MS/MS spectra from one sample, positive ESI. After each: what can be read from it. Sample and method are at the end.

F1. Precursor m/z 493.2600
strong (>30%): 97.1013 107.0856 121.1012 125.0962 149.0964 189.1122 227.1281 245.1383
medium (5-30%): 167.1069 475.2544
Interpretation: Candidate ion formulas, none certain: C27H41O6S+ (100% of fragment height); C21H42NaO11+ (100% of fragment height). Low-mass fragments fit 149.0964 C10H13O+, 107.0856 C8H11+, 97.1013 C7H13+. It comes off at 3.6 min.

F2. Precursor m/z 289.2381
strong (>30%): 69.0703 [C5H9+] 81.0701 [C6H9+] 83.0858 [C6H11+] 95.0857 [C7H11+] 97.1013 [C7H13+] 111.1170 [C8H15+] 121.1013 217.1955 [C16H25+ (H8O4 lost)] 235.2060 [C16H27O+ (3 H2O lost)] 245.1385
Interpretation: The ion is C16H33O4+. Estimated probability 1.00. It comes off at 4.0 min.

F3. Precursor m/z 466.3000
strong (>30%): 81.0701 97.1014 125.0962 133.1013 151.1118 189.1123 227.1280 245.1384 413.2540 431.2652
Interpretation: Candidate ion formulas, none certain: C22H44NO9+ (96% of fragment height). The first would be C22H40O9 as [M+NH4]+. If C22H44NO9+: main product ions: 431.2652 C22H39O8+, 413.2540 C22H37O7+, 245.1384 C12H21O5+, 227.1280 C12H19O4+, 189.1123 C9H17O4+, 151.1118 C10H15O+, 97.1014 C7H13+, 81.0701 C6H9+. It comes off at 3.7 min.

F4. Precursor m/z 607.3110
strong (>30%): 180.1020 [C10H14NO2+] 301.1542 [C17H21N2O3+] 303.1696 [C17H23N2O3+]
medium (5-30%): 124.0758 [C7H10NO+] 302.1578 315.1338 [C17H19N2O4+]
weak (<5%): 181.1052 273.1590 303.1348 317.1492 [C17H21N2O4+]
Interpretation: Best ion formula, uncertain: C33H43N4O7+. Estimated probability 0.89. It comes off at 3.5 min.

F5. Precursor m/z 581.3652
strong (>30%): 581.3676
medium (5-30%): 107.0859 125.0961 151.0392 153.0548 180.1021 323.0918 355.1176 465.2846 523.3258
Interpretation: Low-mass fragments fit 153.0548 C8H9O3+, 107.0859 C8H11+. It comes off at 3.7 min.

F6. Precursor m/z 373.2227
strong (>30%): 67.0547 [C5H7+] 71.0859 [C5H11+] 95.0856 [C7H11+] 97.1013 [C7H13+] 99.0806 [C6H11O+] 107.0856 [C8H11+] 109.1013 [C8H13+] 125.0962 173.1176 [C9H17O3+] 189.1123 [C9H17O4+]
Interpretation: C19H33O7+; most likely C19H32O7 as [M+H]+. No structure assigned. This scan alone may not settle the call. Estimated probability 0.78. It comes off at 4.3 min.

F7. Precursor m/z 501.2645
strong (>30%): 59.0497 [C3H7O+] 501.2671 [precursor]
medium (5-30%): 117.0911 [C6H13O2+] 125.0962 175.1330 [C9H19O3+]
weak (<5%): 81.0701 [C6H9+] 95.0857 [C7H11+] 99.0441 [C5H7O2+] 107.0855 [C8H11+] 109.1014 [C8H13+]
Interpretation: Best ion formula, uncertain: C23H42NaO10+. This ion alone may not settle the call. Estimated probability 0.64. It comes off at 3.8 min.

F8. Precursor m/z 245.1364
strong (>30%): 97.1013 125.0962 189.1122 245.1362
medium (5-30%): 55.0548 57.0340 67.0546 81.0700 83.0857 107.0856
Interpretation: Candidate ion formulas, none certain: C10H22NaO5+ (89% of fragment height). Low-mass fragments fit 107.0856 C8H11+, 83.0857 C6H11+, 81.0700 C6H9+, 67.0546 C5H7+, 55.0548 C4H7+. It comes off at 4.4 min.

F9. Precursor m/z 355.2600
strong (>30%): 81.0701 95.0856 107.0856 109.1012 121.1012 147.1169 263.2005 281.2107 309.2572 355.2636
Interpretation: Low-mass fragments fit 147.1169 C11H15+, 109.1012 C8H13+, 107.0856 C8H11+, 95.0856 C7H11+, 81.0701 C6H9+. It comes off at 4.6 min.

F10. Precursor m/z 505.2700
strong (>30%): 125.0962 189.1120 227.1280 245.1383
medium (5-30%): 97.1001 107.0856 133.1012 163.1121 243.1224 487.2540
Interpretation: Candidate ion formulas, none certain: C30H37N2O5+ (82% of fragment height). Low-mass fragments fit 163.1121 C11H15O+, 107.0856 C8H11+. It comes off at 3.8 min.

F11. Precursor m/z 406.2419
strong (>30%): 125.0962 173.1175 [C9H17O3+] 189.1123 [C9H17O4+]
medium (5-30%): 67.0546 [C5H7+] 97.1013 [C7H13+] 107.0856 [C8H11+] 109.1013 [C8H13+] 155.1068 [C9H15O2+] 171.1019 [C9H15O3+] 277.2160 [C18H29O2+]
Interpretation: Best ion formula, uncertain: C19H36NO8+. This scan alone may not settle the call. Estimated probability 0.72. It comes off at 4.0 min.
Structure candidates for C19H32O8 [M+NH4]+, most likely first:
- 13% 9-(8-carboxyoctanoyloxymethoxy)-9-oxononanoic acid, O=C(O)CCCCCCCC(=O)OCOC(=O)CCCCCCCC(=O)O
- 87% none of these

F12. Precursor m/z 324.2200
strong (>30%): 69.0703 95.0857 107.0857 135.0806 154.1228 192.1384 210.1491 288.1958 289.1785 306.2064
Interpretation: Low-mass fragments fit 107.0857 C8H11+, 95.0857 C7H11+, 69.0703 C5H9+. It comes off at 4.1 min.

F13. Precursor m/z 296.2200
strong (>30%): 278.2113 [C17H28NO2+ (H2O lost)] 296.2215 [precursor]
medium (5-30%): 81.0702 [C6H9+] 95.0856 [C7H11+] 107.0857 [C8H11+] 109.0649 [C7H9O+] 121.1013 127.1119 [C8H15O+] 166.1228 [C10H16NO+] 250.2168 [C16H28NO+ (CH2O2 lost)]
Interpretation: Best ion formula, uncertain: C17H30NO3+. Estimated probability 0.80. It comes off at 3.9 min.

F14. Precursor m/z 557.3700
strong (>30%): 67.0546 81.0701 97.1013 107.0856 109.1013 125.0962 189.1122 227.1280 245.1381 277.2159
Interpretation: Candidate ion formulas, none certain: C30H53O9+ (100% of fragment height). Low-mass fragments fit 109.1013 C8H13+, 107.0856 C8H11+, 97.1013 C7H13+, 81.0701 C6H9+, 67.0546 C5H7+. It comes off at 4.5 min.

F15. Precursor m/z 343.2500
strong (>30%): 67.0546 [C5H7+] 81.0701 [C6H9+] 85.0650 [C5H9O+] 93.0700 [C7H9+] 95.0857 [C7H11+] 97.1013 [C7H13+] 107.0857 [C8H11+] 109.1014 [C8H13+] 125.0962 251.2008 [C16H27O2+ (C3H8O3 lost)]
Interpretation: C19H35O5+; most likely C19H34O5 as [M+H]+. No structure assigned. Estimated probability 0.79. It comes off at 3.9 min.

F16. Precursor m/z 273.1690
strong (>30%): 97.1012 [C7H13+] 107.0856 [C8H11+] 125.0961 189.1122 [C9H17O4+ (C5H8O lost)] 217.1437 [C11H21O4+ (C3H4O lost)] 273.1692 [precursor]
medium (5-30%): 55.0548 [C4H7+] 83.0857 [C6H11+] 135.0804 [C9H11O+] 153.0911 [C9H13O2+]
Interpretation: C14H25O5+; most likely C14H24O5 as [M+H]+. No structure assigned. Estimated probability 0.84. It comes off at 3.5 min.

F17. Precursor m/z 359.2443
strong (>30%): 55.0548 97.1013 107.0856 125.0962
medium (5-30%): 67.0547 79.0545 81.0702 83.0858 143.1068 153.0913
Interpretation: Candidate ion formulas, none certain: C19H35O6+ (100% of fragment height); C20H31N4O2+ (97% of fragment height). The first would be C19H34O6 as [M+H]+. If C19H35O6+: main product ions: 153.0913 C9H13O2+, 143.1068 C8H15O2+, 107.0856 C8H11+, 97.1013 C7H13+, 83.0858 C6H11+, 81.0702 C6H9+, 79.0545 C6H7+, 67.0547 C5H7+, 55.0548 C4H7+. It comes off at 3.9 min.

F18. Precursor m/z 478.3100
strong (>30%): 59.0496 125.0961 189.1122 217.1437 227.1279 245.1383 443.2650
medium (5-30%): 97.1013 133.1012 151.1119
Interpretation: Low-mass fragments fit 97.1013 C7H13+, 59.0496 C3H7O+. It comes off at 3.8 min.

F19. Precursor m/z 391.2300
strong (>30%): 83.0857 [C6H11+] 97.1013 [C7H13+] 111.0805 [C7H11O+] 125.0962 129.0910 [C7H13O2+] 149.0235 [C8H5O3+] 175.0966 [C8H15O4+] 189.1122 [C9H17O4+] 355.2122 [C19H31O6+ (2 H2O lost)] 373.2216 [C19H33O7+ (H2O lost)]
Interpretation: Best ion formula, uncertain: C19H35O8+. It comes off at 3.8 min.

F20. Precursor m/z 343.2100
strong (>30%): 71.0859 [C5H11+] 97.1013 [C7H13+] 99.0805 [C6H11O+] 125.0962 153.1275 [C10H17O+] 189.1122 [C9H17O4+] 191.1066 209.1173 [C12H17O3+] 227.1279 [C12H19O4+] 289.1796 [C18H25O3+ (3 H2O lost)]
Interpretation: Best ion formula, uncertain: C18H31O6+. This ion alone may not settle the call. Estimated probability 0.54. It comes off at 4.5 min.

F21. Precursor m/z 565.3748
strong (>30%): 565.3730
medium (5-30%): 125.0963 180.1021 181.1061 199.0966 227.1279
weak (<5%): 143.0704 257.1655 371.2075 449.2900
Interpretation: Not annotated. It comes off at 4.2 min.

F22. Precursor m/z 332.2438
strong (>30%): 153.0912 [C9H13O2+] 279.1954 [C17H27O3+ (2 H2O + NH3 lost)]
medium (5-30%): 81.0701 [C6H9+] 95.0857 [C7H11+] 107.0857 [C8H11+] 109.1014 [C8H13+] 121.1013 251.2007 [C16H27O2+ (CH7NO3 lost)] 261.1849 [C17H25O2+ (H9NO3 lost)] 297.2057 [C17H29O4+ (H2O + NH3 lost)]
Interpretation: [M+NH4]+ of C17H30O5; a weak lead is 5-oxoheptadecanedioic acid, O=C(O)CCCCCCCCCCCC(=O)CCCC(=O)O or something close to it. Estimated probability 0.51. It comes off at 4.3 min.
Structure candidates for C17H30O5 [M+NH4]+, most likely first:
- 30% 9-oxoheptadecanedioic acid, O=C(O)CCCCCCCC(=O)CCCCCCCC(=O)O
- 4% 5-oxoheptadecanedioic acid, O=C(O)CCCCCCCCCCCC(=O)CCCC(=O)O
- 3% 6-oxoheptadecanedioic acid, O=C(O)CCCCCCCCCCC(=O)CCCCC(=O)O
- 63% none of these

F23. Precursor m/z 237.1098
strong (>30%): 237.1102 [precursor]
medium (5-30%): 81.0701 [C6H9+] 93.0700 [C7H9+] 95.0856 [C7H11+] 107.0857 [C8H11+] 109.0649 [C7H9O+] 109.1013 [C8H13+] 121.1012 127.0755 [C7H11O2+] 219.1375
Interpretation: C11H18NaO4+; most likely C11H18O4 as [M+Na]+. No structure assigned. This ion alone may not settle the call. Estimated probability 0.79. It comes off at 3.5 min.

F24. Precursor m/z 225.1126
strong (>30%): 125.0962 134.0965 143.1068 [C8H15O2+ (C4H2O2 lost)]
medium (5-30%): 107.0856 [C8H11+] 109.0285 [C6H5O2+] 135.0999 161.0963 [C11H13O+ (CH2O2 + H2O lost)] 188.1435 189.0912 [C12H13O2+ (2 H2O lost)] 206.1541
Interpretation: C12H17O4+; most likely C12H16O4 as [M+H]+. No structure assigned. This scan alone may not settle the call. Estimated probability 0.81. It comes off at 3.6 min.
Structure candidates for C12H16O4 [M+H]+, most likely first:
- 33% 7-(2,5-dioxocyclopent-3-en-1-yl)heptanoic acid, O=C(O)CCCCCCC1C(=O)C=CC1=O
- 67% none of these

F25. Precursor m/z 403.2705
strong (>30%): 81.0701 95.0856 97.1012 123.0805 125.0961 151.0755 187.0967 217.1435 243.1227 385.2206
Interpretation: Candidate ion formulas, none certain: C21H39O7+ (95% of fragment height). Low-mass fragments fit 97.1012 C7H13+, 95.0856 C7H11+, 81.0701 C6H9+. It comes off at 3.6 min.

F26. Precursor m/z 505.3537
strong (>30%): 125.0962 145.1014 [C11H13+] 159.1170 [C12H15+] 173.1327 [C13H17+] 177.1639 [C13H21+] 187.1483 [C14H19+] 189.1639 [C14H21+] 203.1434 [C14H19O+] 205.1590 [C14H21O+] 227.1278 [C12H19O4+]
Interpretation: [M+H]+ of C30H48O6; a weak lead is Arjungenin, CC1(C)CCC2(C(=O)O)CCC3(C)C(=CCC4C5(C)CC(O)C(O)C(C)(CO)C5CCC43C)C2C1O or something close to it. Estimated probability 0.57. It comes off at 3.7 min.
Structure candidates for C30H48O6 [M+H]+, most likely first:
- 15% Myrianthic acid, CC1CCC2(C(=O)O)CCC3(C)C(=CCC4C5(C)CC(O)C(O)C(C)(CO)C5CCC43C)C2C1(C)O
- 10% Arjungenin, CC1(C)CCC2(C(=O)O)CCC3(C)C(=CCC4C5(C)CC(O)C(O)C(C)(CO)C5CCC43C)C2C1O
- 4% 1,2,3,19-Tetrahydroxyurs-12-en-28-oic acid, CC1CCC2(C(=O)O)CCC3(C)C(=CCC4C5(C)C(O)C(O)C(O)C(C)(C)C5CCC43C)C2C1(C)O
- 71% none of these

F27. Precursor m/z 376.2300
strong (>30%): 97.1012 [C7H13+] 99.0805 [C6H11O+] 107.0856 [C8H11+] 125.0961 153.0911 [C9H13O2+] 161.0963 [C11H13O+] 189.0913 [C12H13O2+] 189.1122 [C9H17O4+] 207.1015 225.1122
Interpretation: C18H34NO7+; most likely C18H30O7 as [M+NH4]+. No structure assigned. Estimated probability 0.74. It comes off at 4.5 min.

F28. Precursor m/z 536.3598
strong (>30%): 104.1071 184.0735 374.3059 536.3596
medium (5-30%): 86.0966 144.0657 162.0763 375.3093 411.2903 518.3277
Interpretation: Candidate ion formulas, none certain: C30H50NO7+ (96% of fragment height). If C30H50NO7+: fragments: 411.2903 C27H39O3+, 374.3059 C24H40NO2+, 162.0763 C6H12NO4+. Losses from the precursor: C6H10O5 to 374.3059. It comes off at 4.4 min.

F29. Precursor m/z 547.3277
strong (>30%): 255.1494 [C16H19N2O+] 422.2445 [C25H32N3O3+] 547.3273 [precursor]
medium (5-30%): 104.1071 [C5H14NO+] 184.0736 423.2473
weak (<5%): 83.0858 [C6H11+] 256.1529 271.1441 [C16H19N2O2+] 362.2233
Interpretation: C32H43N4O4+; most likely C32H42N4O4 as [M+H]+. No structure assigned. Estimated probability 0.78. It comes off at 4.2 min.

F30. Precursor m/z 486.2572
strong (>30%): 180.1020 [C10H14NO2+] 194.0813 [C10H12NO3+]
medium (5-30%): 152.0707 [C8H10NO2+] 166.0863 [C9H12NO2+] 168.1020 [C9H14NO2+] 271.0960 [C16H15O4+] 293.1855 [C16H25N2O3+] 305.1852 [C17H25N2O3+]
weak (<5%): 125.0962 486.2556 [precursor]
Interpretation: C26H36N3O6+; most likely C26H35N3O6 as [M+H]+. No structure assigned. Estimated probability 0.79. It comes off at 3.6 min.
Structure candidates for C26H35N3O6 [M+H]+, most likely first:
- 12% CCC1C(=O)NC(Cc2[nH]c(Cc3[nH]c(C=O)c(C)c3CCC(=O)O)c(CCC(=O)O)c2C)C1C (in silico)
- 88% none of these

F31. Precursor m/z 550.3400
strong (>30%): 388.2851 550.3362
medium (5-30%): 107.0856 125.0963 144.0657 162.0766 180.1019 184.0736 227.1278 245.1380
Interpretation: Candidate ion formulas, none certain: C30H48NO8+ (96% of fragment height); C27H52NO8S+ (96% of fragment height). If C30H48NO8+: assigned ions: 388.2851 C24H38NO3+, 245.1380 C12H21O5+, 227.1278 C12H19O4+, 180.1019 C10H14NO2+, 162.0766 C6H12NO4+, 144.0657 C6H10NO3+, 107.0856 C8H11+. It comes off at 3.9 min.

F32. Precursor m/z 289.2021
strong (>30%): 83.0858 [C6H11+] 97.1014 [C7H13+] 111.0806 [C7H11O+] 125.0963 129.0911 [C7H13O2+]
medium (5-30%): 55.0548 [C4H7+] 69.0703 [C5H9+] 81.0701 [C6H9+] 143.1069 [C8H15O2+] 253.1799 [C15H25O3+ (2 H2O lost)]
Interpretation: Best ion formula, uncertain: C15H29O5+. This ion alone may not settle the call. Estimated probability 0.87. It comes off at 3.9 min.

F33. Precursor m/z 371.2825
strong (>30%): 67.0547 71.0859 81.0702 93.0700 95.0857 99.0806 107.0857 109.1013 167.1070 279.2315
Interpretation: Candidate ion formulas, none certain: C22H35N4O+ (94% of fragment height). Low-mass fragments fit 109.1013 C8H13+, 107.0857 C8H11+, 99.0806 C6H11O+, 95.0857 C7H11+, 93.0700 C7H9+, 81.0702 C6H9+, 71.0859 C5H11+, 67.0547 C5H7+. It comes off at 4.4 min.

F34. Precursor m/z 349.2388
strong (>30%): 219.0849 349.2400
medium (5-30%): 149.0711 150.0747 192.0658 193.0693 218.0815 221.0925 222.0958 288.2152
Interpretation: Not annotated. It comes off at 4.4 min.

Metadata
Organism or sample type: Homo sapiens
Acquired on: Q Exactive
Sample: clinical group: healthy; extract: ethanol-water (9:1); material: feces; method: C18 positive ESI, Q Exactive
Study: Amerindians UrbanizationGradient
